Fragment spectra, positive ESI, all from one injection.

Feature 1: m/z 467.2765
81.0700 9 C6H9+
83.0856 7 C6H11+
85.1013 10 C6H13+
95.0855 15 C7H11+
97.1012 5 C7H13+
98.9842 18 H4O4P+
109.1012 9 C8H13+
123.1169 4
134.9818 3
136.9998 4 C3H6O4P+
155.0104 53 C3H8O5P+
239.2368 4
313.2729 100 C19H37O3+
314.2763 26
315.2789 2
447.3462 2
449.2659 12 C22H42O7P+
450.2684 3
ID: Tentative composition C22H44O8P+. (p = 0.86). Observed at 308 s.

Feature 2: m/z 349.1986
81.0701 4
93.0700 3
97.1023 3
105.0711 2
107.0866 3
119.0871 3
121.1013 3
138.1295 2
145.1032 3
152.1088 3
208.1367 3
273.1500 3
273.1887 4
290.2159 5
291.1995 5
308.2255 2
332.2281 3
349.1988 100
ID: Tentative composition C18H30NaO5+. Another ion of the same compound would help confirm this. Observed at 299 s.

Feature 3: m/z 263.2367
79.0545 18 C6H7+
81.0700 100 C6H9+
83.0857 20 C6H11+
93.0700 28 C7H9+
95.0855 93 C7H11+
107.0855 25 C8H11+
109.1012 74 C8H13+
119.0870 20
121.1013 31 C9H13+
123.1168 35 C9H15+
133.1012 27 C10H13+
135.1186 23
151.1502 18
161.1347 25
165.1640 21 C12H21+
175.1483 18 C13H19+
245.2263 54 C18H29+
263.2367 85 precursor
ID: Composition C18H31O+; not identified further. (p = 1.00). Observed at 298 s.

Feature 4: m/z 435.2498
81.0700 34 C6H9+
83.0856 12 C6H11+
93.0699 10 C7H9+
95.0855 36 C7H11+
97.1012 8 C7H13+
98.9841 34 H4O4P+
107.0855 8 C8H11+
109.1012 20 C8H13+
121.1012 11 C9H13+
123.1168 10 C9H15+
133.1011 8 C10H13+
147.1167 7 C11H15+
155.0104 33 C3H8O5P+
173.0209 9 C3H10O6P+
245.2261 12 C18H29+
263.2365 23 C18H31O+
337.2732 100 C21H37O3+
338.2767 29
ID: A weak lead: LPA 18:2, C21H39O7P, [M+H]+. (p = 0.57). Observed at 310 s.

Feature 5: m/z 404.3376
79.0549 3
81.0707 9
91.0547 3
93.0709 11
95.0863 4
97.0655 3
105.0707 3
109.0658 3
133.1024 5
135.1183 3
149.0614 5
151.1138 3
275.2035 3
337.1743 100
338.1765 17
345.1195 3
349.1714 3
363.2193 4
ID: Low-mass fragments fit 93.0709 C7H9+, 81.0707 C6H9+. Observed at 299 s.

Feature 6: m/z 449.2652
79.0551 15 C6H7+
81.0700 49 C6H9+
83.0865 19 C6H11+
95.0854 46 C7H11+
98.9842 41 H4O4P+
109.1023 32
112.9998 53 CH6O4P+
121.1013 22 C9H13+
123.1182 15
136.9998 79 C3H6O4P+
155.0105 100 C3H8O5P+
169.0260 59 C4H10O5P+
193.0293 14
313.2732 82 C19H37O3+
314.2821 16
336.2668 16 C21H36O3+•
337.2731 48 C21H37O3+
447.3549 14
ID: Tentatively CCCCCC=CCC=CCCCCCCCC(=O)OCC(O)COP(=O)(O)OC or a related isomer (C22H41O7P, [M+H]+). This scan alone may not settle the call. (p = 0.51). Observed at 309 s.
Possible structures for C22H41O7P [M+H]+ (probability): CCCCCC=CCC=CCCCCCCCC(=O)OCC(O)COP(=O)(O)OC 0.36 | CCCCCC=CCC=CCCCCCCCC(=O)OC(CO)COP(=O)(O)OC (in silico) 0.04 | none of these 0.60

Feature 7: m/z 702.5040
79.0545 13 C6H7+
81.0701 20 C6H9+
83.0865 9 C6H11+
85.1013 9 C6H13+
93.0700 15 C7H9+
95.0856 23 C7H11+
107.0856 8 C8H11+
109.1014 13 C8H13+
121.1012 10 C9H13+
135.1186 7
169.0262 12 C4H10O5P+
349.1985 7
377.2301 20 C22H33O5+
378.2340 9
379.0870 7
573.4880 100 C37H65O4+
574.4919 46
575.4966 8
ID: Tentative composition C38H73NO8P+. (p = 0.68). Observed at 302 s.
Possible structures for C38H69O8P [M+NH4]+ (probability): CCC=CCC=CCC=CCCCCCCCC(=O)OC(COC(=O)CCCCCCCCCCCCCCC)COP(=O)(O)OC 0.13 | none of these 0.87

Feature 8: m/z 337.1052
79.0545 7 C6H7+
81.0701 29 C6H9+
83.0857 12 C6H11+
93.0700 9 C7H9+
95.0856 25 C7H11+
97.0650 6 C6H9O+
97.1012 10 C7H13+
105.0700 5 C8H9+
107.0856 9 C8H11+
109.1013 15 C8H13+
119.0857 6 C9H11+
121.1012 8 C9H13+
123.1168 6
125.0964 6 C8H13O+
133.1012 7 C10H13+
137.0961 6 C9H13O+
147.1169 5 C11H15+
337.1049 100 precursor
ID: Likely formula C18H18O5 ([M+Na]+, ion C18H18NaO5+). (p = 0.79). Observed at 300 s.

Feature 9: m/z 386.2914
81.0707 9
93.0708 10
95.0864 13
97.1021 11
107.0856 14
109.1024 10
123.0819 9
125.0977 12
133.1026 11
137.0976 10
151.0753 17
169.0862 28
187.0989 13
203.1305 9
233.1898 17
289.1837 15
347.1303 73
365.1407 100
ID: Tentative composition C21H40NO5+. This scan alone may not settle the call. Some main peaks are unassigned, so the spectrum may be mixed. Observed at 299 s.

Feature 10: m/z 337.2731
79.0544 15 C6H7+
81.0700 66 C6H9+
83.0856 26 C6H11+
91.0543 11 C7H7+
93.0699 21 C7H9+
95.0855 67 C7H11+
97.1012 18 C7H13+
105.0699 10 C8H9+
107.0855 15 C8H11+
109.1012 33 C8H13+
119.0855 12 C9H11+
121.1011 16 C9H13+
123.1168 14 C9H15+
133.1012 13 C10H13+
135.1169 8 C10H15+
147.1169 9 C11H15+
263.2366 8 C18H31O+
337.2733 100 precursor
ID: A weak lead: MG 18:2, C21H38O4, [M+H-H2O]+. (p = 0.58). Observed at 309 s.

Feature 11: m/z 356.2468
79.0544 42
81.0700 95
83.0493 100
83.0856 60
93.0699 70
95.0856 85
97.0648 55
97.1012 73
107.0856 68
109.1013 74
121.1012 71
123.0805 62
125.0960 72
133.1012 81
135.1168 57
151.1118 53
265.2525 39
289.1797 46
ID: Low-mass fragments fit 135.1168 C10H15+, 133.1012 C10H13+, 121.1012 C9H13+, 109.1013 C8H13+, 107.0856 C8H11+, 97.1012 C7H13+, 95.0856 C7H11+, 93.0699 C7H9+, 83.0856 C6H11+, 81.0700 C6H9+, 79.0544 C6H7+. Observed at 304 s.

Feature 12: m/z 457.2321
79.0544 6 C6H7+
81.0700 29 C6H9+
83.0856 10 C6H11+
93.0699 10 C7H9+
95.0855 26 C7H11+
97.1012 7 C7H13+
107.0856 7 C8H11+
109.1012 11 C8H13+
120.9661 85
121.1013 6 C9H13+
123.1167 7 C9H15+
133.1012 6 C10H13+
195.0029 13 C3H9NaO6P+
337.2733 100 C19H38NaO3+
338.2769 29
359.2556 23 C21H36NaO3+
360.2585 7
457.2321 62 precursor
ID: Likely formula C21H39O7P ([M+Na]+, ion C21H39NaO7P+). (p = 0.98). Observed at 311 s.

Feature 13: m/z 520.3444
81.0700 3
86.0966 12 C5H12N+
95.0856 2
104.1070 25 C5H14NO+
124.9999 6 C2H6O4P+
150.0551 2
178.0500 11 C9H8NO3+
184.0734 100 C5H15NO4P+
185.0769 6
275.2005 3
502.3293 3
520.3388 6 precursor
ID: Likely formula C26H50NO7P ([M+H]+, ion C26H51NO7P+). (p = 0.95). Observed at 305 s.

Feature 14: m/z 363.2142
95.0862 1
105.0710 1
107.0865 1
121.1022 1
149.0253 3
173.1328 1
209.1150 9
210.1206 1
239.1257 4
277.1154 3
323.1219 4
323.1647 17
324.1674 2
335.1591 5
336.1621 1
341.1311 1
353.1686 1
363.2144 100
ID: Composition C19H32NaO5+; not identified further. This scan alone may not settle the call. Observed at 301 s.

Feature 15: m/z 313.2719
81.0700 20 C6H9+
83.0857 14 C6H11+
85.1013 22 C6H13+
93.0708 5 C7H9+
95.0855 28 C7H11+
97.1012 12 C7H13+
107.0867 5
109.1014 16 C8H13+
123.1167 9 C9H15+
133.1028 6
137.1343 5
139.1118 7 C9H15O+
149.0598 7
257.2517 6
277.2199 5
294.2135 34
295.2238 19
313.2725 100 precursor
ID: Tentative composition C19H37O3+. (p = 0.72). Observed at 305 s.

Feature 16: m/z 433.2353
79.0545 21 C6H7+
81.0701 49 C6H9+
93.0699 33 C7H9+
95.0855 49 C7H11+
98.9842 60 H4O4P+
107.0855 32 C8H11+
109.1012 30 C8H13+
119.0856 49 C9H11+
121.1012 29 C9H13+
135.1168 25 C10H15+
145.1014 20 C11H13+
149.1327 22 C11H17+
155.0105 35 C3H8O5P+
173.0211 22 C3H10O6P+
243.2103 27 C18H27+
261.2211 74 C18H29O+
335.2579 100 C21H35O3+
336.2609 24
ID: Likely formula C21H37O7P ([M+H]+, ion C21H38O7P+). (p = 0.90). Observed at 302 s.

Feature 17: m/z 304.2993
79.0544 4 C6H7+
81.0701 5 C6H9+
91.0543 54 C7H7+
92.0577 3
93.0700 5 C7H9+
95.0855 4 C7H11+
107.0856 4 C8H11+
119.0856 4 C9H11+
121.1014 4 C9H13+
125.0963 3
131.0855 3 C10H11+
133.1012 4 C10H13+
145.1014 4 C11H13+
161.0961 3
212.2374 30 C14H30N+
213.2409 5
273.1848 10
304.2994 100 precursor
ID: [M]+ of C21H38N; probably Benzododecinium, CCCCCCCCCCCC[N+](C)(C)Cc1ccccc1 or a near isomer. (p = 0.79). Observed at 312 s.
Possible structures for C21H38N [M]+ (probability): Benzododecinium, CCCCCCCCCCCC[N+](C)(C)Cc1ccccc1 0.79 | none of these 0.21

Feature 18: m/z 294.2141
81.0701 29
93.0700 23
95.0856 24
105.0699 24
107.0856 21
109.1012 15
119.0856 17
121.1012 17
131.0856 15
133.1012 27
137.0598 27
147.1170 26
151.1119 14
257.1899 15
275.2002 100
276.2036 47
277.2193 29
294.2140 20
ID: Composition C18H29O3+; not identified further. What was isolated is the M+1 isotope of that ion. (p = 0.91). Observed at 302 s.

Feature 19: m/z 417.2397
81.0700 36 C6H9+
93.0699 12 C7H9+
95.0855 41 C7H11+
98.9842 46 H4O4P+
105.0699 8 C8H9+
107.0855 10 C8H11+
109.1012 24 C8H13+
119.0856 9 C9H11+
121.1012 14 C9H13+
123.1168 13 C9H15+
133.1012 10 C10H13+
135.1167 8 C10H15+
137.1324 7 C10H17+
147.1169 8 C11H15+
155.0104 100 C3H8O5P+
245.2262 17 C18H29+
263.2366 32 C18H31O+
264.2401 8
ID: Tentative composition C21H38O6P+. (p = 0.64). Observed at 311 s.
Possible structures for C21H37O6P [M+H]+ (probability): CPA(18:2(9Z,12Z)/0:0), CCCCCC=CCC=CCCCCCCCC(=O)OCC1COP(=O)(O)O1 0.43 | none of these 0.57

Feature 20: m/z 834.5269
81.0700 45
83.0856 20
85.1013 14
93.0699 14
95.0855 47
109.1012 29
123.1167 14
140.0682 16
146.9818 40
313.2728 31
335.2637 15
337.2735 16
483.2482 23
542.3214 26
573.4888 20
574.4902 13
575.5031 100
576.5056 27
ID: Low-mass fragments fit 123.1167 C9H15+, 109.1012 C8H13+, 95.0855 C7H11+, 93.0699 C7H9+, 85.1013 C6H13+, 83.0856 C6H11+, 81.0700 C6H9+. Observed at 300 s.

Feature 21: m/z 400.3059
81.0701 34 C6H9+
95.0855 31 C7H11+
97.1011 32 C7H13+
107.0856 22 C8H11+
121.1025 21
123.0805 24 C8H11O+
125.0961 29 C8H13O+
137.0963 24 C9H13O+
163.1120 26 C11H15O+
165.1272 32 C11H17O+
181.1222 97 C11H17O2+
208.1333 100 C12H18NO2+
226.1440 93 C12H20NO3+
268.1541 24
273.1888 21
277.2156 76
291.1945 46
351.2587 20
ID: Tentative composition C22H42NO5+. (p = 0.88). Observed at 303 s.

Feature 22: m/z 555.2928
81.0344 4 C5H5O+
81.0700 11 C6H9+
83.0857 7 C6H11+
85.1013 8 C6H13+
95.0855 14 C7H11+
97.1020 4 C7H13+
98.9842 25 H4O4P+
109.1023 8
123.1183 5
155.0104 100 C3H8O5P+
156.0158 5
194.0466 4
198.9767 5
239.2376 7 C16H31O+
313.2733 58 C19H37O3+
314.2761 14
317.0690 4
401.2947 2
ID: Likely the lipid LPI 16:0 (C25H49O12P, [M+H-H2O]+). (p = 0.81). Observed at 302 s.

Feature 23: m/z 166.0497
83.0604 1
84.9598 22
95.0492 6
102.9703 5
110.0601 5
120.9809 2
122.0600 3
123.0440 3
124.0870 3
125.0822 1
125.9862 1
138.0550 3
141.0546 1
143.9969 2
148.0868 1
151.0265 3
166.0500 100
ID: Reads as calcium adduct ion (CaC2H12N3O3+). (p = 0.59). Observed at 300 s.

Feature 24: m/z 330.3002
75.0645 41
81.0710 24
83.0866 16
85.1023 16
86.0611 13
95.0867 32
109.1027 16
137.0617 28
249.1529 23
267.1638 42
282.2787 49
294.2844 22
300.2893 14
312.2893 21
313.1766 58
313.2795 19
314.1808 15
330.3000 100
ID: Composition C19H40NO3+; not identified further. This scan alone may not settle the call. Observed at 306 s.

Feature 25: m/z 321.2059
81.0700 31 C6H9+
83.0493 63 C5H7O+
93.0699 25 C7H9+
107.0492 21 C7H7O+
107.0856 19 C8H11+
111.0441 100 C6H7O2+
119.0855 21 C9H11+
133.1011 22 C10H13+
135.0804 25 C9H11O+
147.0805 20 C10H11O+
159.0804 19 C11H11O+
161.0961 21 C11H13O+
177.1274 22 C12H17O+
233.1535 18 C15H21O2+
261.1845 38 C17H25O2+
271.1687 23 C18H23O2+
289.1792 51 C18H25O3+
303.1949 28 C19H27O3+
ID: A weak lead: FA 18:5;O2 methyl ester, C19H28O4, [M+H]+. (p = 0.56). Observed at 309 s.

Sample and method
Organism: Zea mays with Bacillus subtilis
Instrument: Q-Exactive
Preparation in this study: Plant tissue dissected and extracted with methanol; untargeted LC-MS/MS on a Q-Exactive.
Material: corn plant tissue
Extract: methanol
Treatment: Bacillus subtilis inoculation
Data set: Corn-Bacillus Interaction V
Keywords: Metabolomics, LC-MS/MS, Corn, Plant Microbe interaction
